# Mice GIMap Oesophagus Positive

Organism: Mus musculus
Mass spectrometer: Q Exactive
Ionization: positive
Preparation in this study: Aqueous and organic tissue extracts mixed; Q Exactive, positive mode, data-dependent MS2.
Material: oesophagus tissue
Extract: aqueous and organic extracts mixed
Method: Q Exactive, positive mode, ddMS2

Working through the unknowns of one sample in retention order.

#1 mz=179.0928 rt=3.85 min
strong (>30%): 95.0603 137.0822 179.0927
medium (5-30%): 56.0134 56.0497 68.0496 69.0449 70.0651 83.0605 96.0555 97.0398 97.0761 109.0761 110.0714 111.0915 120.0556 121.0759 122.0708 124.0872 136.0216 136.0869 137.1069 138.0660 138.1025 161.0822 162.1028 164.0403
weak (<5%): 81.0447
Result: Ion C8H11N4O+, likely [M+H]+ of C8H10N4O; structure open. Estimated probability 0.81.
Fragment ions: 56.0134 C2H2NO+; 56.0497 C3H6N+; 68.0496 C4H6N+; 69.0449 C3H5N2+; 70.0651 C4H8N+; 81.0447 C4H5N2+ (C4H6N2O lost); 83.0605 C4H7N2+ (C4H4N2O lost); 95.0603 C5H7N2+ (C3H4N2O lost); 96.0555 C4H6N3+ (C4H5NO lost); 97.0398 C4H5N2O+ (C4H6N2 lost); 97.0761 C5H9N2+ (C3H2N2O lost); 109.0761 C6H9N2+ (C2H2N2O lost); 110.0714 C5H8N3+ (C3H3NO lost); 111.0915 C6H11N2+ (C2N2O lost); 120.0556 C6H6N3+ (C2H5NO lost); 121.0759 C7H9N2+ (CH2N2O lost); 122.0708 C6H8N3+ (C2H3NO lost); 124.0872 C6H10N3+ (C2HNO lost); 136.0869 C7H10N3+ (HNCO lost); 137.0822 C6H9N4+ (C2H2O lost); 138.0660 C6H8N3O+ (C2H3N lost); 161.0822 C8H9N4+ (H2O lost); 179.0927 C8H11N4O+ (precursor)

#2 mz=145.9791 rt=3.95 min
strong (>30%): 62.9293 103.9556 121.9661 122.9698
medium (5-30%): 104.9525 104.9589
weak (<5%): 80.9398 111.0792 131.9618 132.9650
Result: Likely inorganic or metal-containing ion. Estimated probability 0.80.

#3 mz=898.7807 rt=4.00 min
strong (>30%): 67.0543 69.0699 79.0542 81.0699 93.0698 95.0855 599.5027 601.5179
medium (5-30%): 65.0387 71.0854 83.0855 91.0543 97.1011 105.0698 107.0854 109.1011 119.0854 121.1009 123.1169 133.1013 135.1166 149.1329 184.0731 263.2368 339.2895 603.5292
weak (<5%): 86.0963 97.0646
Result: Best ion formula, uncertain: C57H104NO6+.
Fragment ions: 65.0387 C5H5+; 67.0543 C5H7+; 69.0699 C5H9+; 71.0854 C5H11+; 79.0542 C6H7+; 81.0699 C6H9+; 83.0855 C6H11+; 91.0543 C7H7+; 93.0698 C7H9+; 95.0855 C7H11+; 97.1011 C7H13+; 105.0698 C8H9+; 107.0854 C8H11+; 109.1011 C8H13+; 119.0854 C9H11+; 121.1009 C9H13+; 123.1169 C9H15+; 133.1013 C10H13+; 135.1166 C10H15+; 149.1329 C11H17+; 184.0731 C9H12O4+•; 263.2368 C18H31O+; 339.2895 C21H39O3+; 599.5027 C39H67O4+; 601.5179 C39H69O4+

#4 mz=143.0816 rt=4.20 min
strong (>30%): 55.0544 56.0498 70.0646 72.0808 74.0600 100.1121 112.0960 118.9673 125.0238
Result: Ion C6H11N2O2+, likely [M+H]+ of C6H10N2O2; structure open. Estimated probability 0.75.
Fragment ions: 55.0544 C4H7+ (C2H4N2O2 lost); 56.0498 C3H6N+ (C3H5NO2 lost); 70.0646 C4H8N+ (C2H3NO2 lost); 72.0808 C4H10N+ (C2HNO2 lost); 74.0600 C3H8NO+ (C3H3NO lost)

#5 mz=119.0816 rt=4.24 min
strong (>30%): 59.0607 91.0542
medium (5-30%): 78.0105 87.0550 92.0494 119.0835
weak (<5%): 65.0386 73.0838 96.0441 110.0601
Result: Best ion formula, uncertain: C4H11N2O2+.

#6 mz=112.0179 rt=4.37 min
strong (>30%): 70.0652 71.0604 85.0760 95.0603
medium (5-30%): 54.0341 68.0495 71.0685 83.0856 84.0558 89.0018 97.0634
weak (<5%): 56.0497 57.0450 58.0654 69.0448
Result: Unassigned.

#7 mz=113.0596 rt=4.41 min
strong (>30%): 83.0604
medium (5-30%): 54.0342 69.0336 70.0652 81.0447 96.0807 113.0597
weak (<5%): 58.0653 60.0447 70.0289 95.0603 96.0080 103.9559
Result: Best ion formula, uncertain: C6H9O2+. This spectrum alone may not be enough to confirm it. Some main peaks are unassigned, so the spectrum may be mixed.

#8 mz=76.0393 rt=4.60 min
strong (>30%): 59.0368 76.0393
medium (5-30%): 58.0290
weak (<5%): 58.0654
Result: Ion C2H6NO2+, likely [M+H]+ of C2H5NO2; structure open. A better scan would help confirm this. Estimated probability 0.92.
Candidates for C2H5NO2 [M+H]+, with the chance of each: aci-nitroethane, CC=[N+]([O-])O: 19%; Acetohydroxamic acid, CC(=O)NO: 10%; N-hydroxy-N-methylformamide, CN(O)C=O: 4%; N-methoxymethanimine oxide, C=[N+]([O-])OC: 3%; none of these: 64%
Fragment ions: 58.0290 C2H4NO+ (H2O lost); 76.0393 C2H6NO2+ (precursor)

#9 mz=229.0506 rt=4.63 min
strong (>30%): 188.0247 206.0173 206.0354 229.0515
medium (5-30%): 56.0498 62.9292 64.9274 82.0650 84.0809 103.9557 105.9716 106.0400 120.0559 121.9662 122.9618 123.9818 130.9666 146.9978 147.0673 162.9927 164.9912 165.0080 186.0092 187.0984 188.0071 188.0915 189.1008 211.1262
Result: Fragments with one fitting formula: 120.0559 C6H6N3+, 106.0400 C5H4N3+, 56.0498 C3H6N+.

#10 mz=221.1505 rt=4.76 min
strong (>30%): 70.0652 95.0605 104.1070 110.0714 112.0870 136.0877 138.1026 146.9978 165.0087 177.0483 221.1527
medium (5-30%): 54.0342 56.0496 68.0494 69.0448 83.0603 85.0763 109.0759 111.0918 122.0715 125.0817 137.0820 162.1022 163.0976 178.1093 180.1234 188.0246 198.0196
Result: Fragments with one fitting formula: 163.0976 C8H11N4+, 162.1022 C9H12N3+, 138.1026 C7H12N3+, 137.0820 C6H9N4+, 125.0817 C5H9N4+, 122.0715 C6H8N3+, 112.0870 C5H10N3+, 110.0714 C5H8N3+, 104.1070 C5H14NO+, 85.0763 C4H9N2+, 70.0652 C4H8N+, 56.0496 C3H6N+. Often a marker: 110.0714 (histidine immonium), 104.1070 (choline), 70.0652 (proline immonium); isomers are possible.

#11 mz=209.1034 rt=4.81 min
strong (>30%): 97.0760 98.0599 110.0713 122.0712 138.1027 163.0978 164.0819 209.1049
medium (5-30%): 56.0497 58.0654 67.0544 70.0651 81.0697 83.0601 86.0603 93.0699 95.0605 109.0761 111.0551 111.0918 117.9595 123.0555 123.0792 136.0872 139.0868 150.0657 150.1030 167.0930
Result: Precursor loses C2H2O to 167.0930, CH3NO to 164.0819, CH2O2 to 163.0978. Formula candidates: C9H13N4O2+, score 0.86. Top candidate: [M+H]+ of C9H12N4O2. Assuming C9H13N4O2+: main product ions: 167.0930 C7H11N4O+, 164.0819 C8H10N3O+, 163.0978 C8H11N4+, 150.1030 C8H12N3+, 150.0657 C7H8N3O+, 139.0868 C7H11N2O+, 138.1027 C7H12N3+, 136.0872 C7H10N3+, 123.0555 C6H7N2O+, 122.0712 C6H8N3+, 111.0918 C6H11N2+, 111.0551 C5H7N2O+, 110.0713 C5H8N3+, 109.0761 C6H9N2+, 98.0599 C5H8NO+, 97.0760 C5H9N2+, 95.0605 C5H7N2+, 93.0699 C7H9+, 86.0603 C4H8NO+, 83.0601 C4H7N2+, 81.0697 C6H9+, 70.0651 C4H8N+, 67.0544 C5H7+, 58.0654 C3H8N+, 56.0497 C3H6N+.

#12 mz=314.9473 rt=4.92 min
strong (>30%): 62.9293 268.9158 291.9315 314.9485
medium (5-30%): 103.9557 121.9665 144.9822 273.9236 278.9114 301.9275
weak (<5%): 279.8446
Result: Likely inorganic or metal-containing ion. Estimated probability 0.80.

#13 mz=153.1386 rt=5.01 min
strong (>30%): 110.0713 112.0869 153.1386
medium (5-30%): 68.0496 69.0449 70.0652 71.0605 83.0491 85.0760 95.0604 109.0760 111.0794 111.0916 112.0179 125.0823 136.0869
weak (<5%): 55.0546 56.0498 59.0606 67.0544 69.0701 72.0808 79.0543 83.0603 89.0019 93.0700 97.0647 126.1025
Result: The ion is C9H17N2+.

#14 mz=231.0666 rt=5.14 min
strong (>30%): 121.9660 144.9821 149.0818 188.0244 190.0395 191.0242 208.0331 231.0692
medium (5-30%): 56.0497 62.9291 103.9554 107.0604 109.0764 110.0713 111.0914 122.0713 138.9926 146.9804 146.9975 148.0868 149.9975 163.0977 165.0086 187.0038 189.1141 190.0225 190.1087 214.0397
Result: Precursor loses NH3 to 214.0397. Fragments with one fitting formula: 110.0713 C5H8N3+, 109.0764 C6H9N2+. Often a marker: 110.0713 (histidine immonium); isomers are possible.

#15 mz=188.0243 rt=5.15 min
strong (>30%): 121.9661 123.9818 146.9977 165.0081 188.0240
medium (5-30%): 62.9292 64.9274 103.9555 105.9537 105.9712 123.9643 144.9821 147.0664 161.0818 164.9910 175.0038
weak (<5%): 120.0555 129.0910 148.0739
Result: Reads as iron adduct ion (FeC5H12N2O2+). A better scan would help confirm this. Estimated probability 0.79.

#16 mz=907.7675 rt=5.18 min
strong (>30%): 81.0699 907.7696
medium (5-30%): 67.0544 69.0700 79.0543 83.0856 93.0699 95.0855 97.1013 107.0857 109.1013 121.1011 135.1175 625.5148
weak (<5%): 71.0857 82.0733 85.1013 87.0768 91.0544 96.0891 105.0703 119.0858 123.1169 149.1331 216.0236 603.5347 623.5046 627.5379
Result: Ion C57H104NaO6+, likely [M+Na]+ of C57H104O6; structure open. Class: Glycerolipids. Estimated probability 0.94.
Fragment ions: 67.0544 C5H7+; 69.0700 C5H9+; 71.0857 C5H11+; 79.0543 C6H7+; 81.0699 C6H9+; 83.0856 C6H11+; 85.1013 C6H13+; 91.0544 C7H7+; 93.0699 C7H9+; 95.0855 C7H11+; 97.1013 C7H13+; 105.0703 C8H9+; 107.0857 C8H11+; 109.1013 C8H13+; 119.0858 C9H11+; 121.1011 C9H13+; 123.1169 C9H15+; 135.1175 C10H15+; 149.1331 C11H17+; 603.5347 C39H71O4+; 625.5148 C39H70NaO4+; 907.7696 C57H104NaO6+ (precursor)

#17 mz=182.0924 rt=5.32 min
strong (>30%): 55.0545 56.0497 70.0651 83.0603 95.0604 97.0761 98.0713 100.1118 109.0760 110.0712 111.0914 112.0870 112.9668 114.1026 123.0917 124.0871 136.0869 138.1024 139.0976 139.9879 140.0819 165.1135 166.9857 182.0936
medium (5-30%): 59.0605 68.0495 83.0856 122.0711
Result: Best ion formula, uncertain: C8H12N3O2+. Estimated probability 0.77.
Candidates for C8H11N3O2 [M+H]+, with the chance of each: CC(=O)C(=O)NCCc1cnc[nH]1 (in silico): 15%; 2-(ethenylamino)-3-(1H-imidazol-5-yl)propanoic acid, C=CNC(Cc1cnc[nH]1)C(=O)O: 6%; none of these: 79%
Fragment ions: 55.0545 C4H7+; 56.0497 C3H6N+; 59.0605 C2H7N2+; 68.0495 C4H6N+; 70.0651 C4H8N+; 83.0603 C4H7N2+ (C4H5NO2 lost); 83.0856 C6H11+ (C2HN3O2 lost); 95.0604 C5H7N2+ (C3H5NO2 lost); 97.0761 C5H9N2+ (C3H3NO2 lost); 98.0713 C4H8N3+ (C4H4O2 lost); 109.0760 C6H9N2+ (C2H3NO2 lost); 110.0712 C5H8N3+ (C3H4O2 lost); 111.0914 C6H11N2+ (C2HNO2 lost); 112.0870 C5H10N3+ (C3H2O2 lost); 122.0711 C6H8N3+ (C2H4O2 lost); 123.0917 C7H11N2+ (CHNO2 lost); 124.0871 C6H10N3+ (C2H2O2 lost); 136.0869 C7H10N3+ (CH2O2 lost); 138.1024 C7H12N3+ (CO2 lost); 140.0819 C6H10N3O+ (C2H2O lost); 182.0936 C8H12N3O2+ (precursor)

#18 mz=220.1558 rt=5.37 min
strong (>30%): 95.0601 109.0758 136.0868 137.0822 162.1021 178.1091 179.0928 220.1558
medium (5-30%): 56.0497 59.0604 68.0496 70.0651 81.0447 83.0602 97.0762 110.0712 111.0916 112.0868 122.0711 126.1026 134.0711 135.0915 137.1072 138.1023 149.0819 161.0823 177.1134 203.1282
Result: Best ion formula, uncertain: C11H18N5+. Estimated probability 0.52.
Fragment ions: 56.0497 C3H6N+; 59.0604 C2H7N2+; 68.0496 C4H6N+; 70.0651 C4H8N+; 81.0447 C4H5N2+; 83.0602 C4H7N2+; 95.0601 C5H7N2+; 97.0762 C5H9N2+; 109.0758 C6H9N2+; 110.0712 C5H8N3+; 111.0916 C6H11N2+; 112.0868 C5H10N3+; 122.0711 C6H8N3+ (C5H10N2 lost); 126.1026 C6H12N3+ (C5H6N2 lost); 134.0711 C7H8N3+ (C4H10N2 lost); 135.0915 C8H11N2+ (C3H7N3 lost); 136.0868 C7H10N3+ (C4H8N2 lost); 137.0822 C6H9N4+ (C5H9N lost); 137.1072 C8H13N2+ (C3H5N3 lost); 138.1023 C7H12N3+ (C4H6N2 lost); 149.0819 C7H9N4+ (C4H9N lost); 161.0823 C8H9N4+ (C3H9N lost); 162.1021 C9H12N3+ (C2H6N2 lost); 178.1091 C8H12N5+ (C3H6 lost); 203.1282 C11H15N4+ (NH3 lost); 220.1558 C11H18N5+ (precursor)

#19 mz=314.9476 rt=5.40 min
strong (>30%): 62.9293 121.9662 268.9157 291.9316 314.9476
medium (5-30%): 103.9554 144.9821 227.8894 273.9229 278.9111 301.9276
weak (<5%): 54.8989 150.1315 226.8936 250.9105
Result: Likely inorganic or metal-containing ion. Estimated probability 0.80.
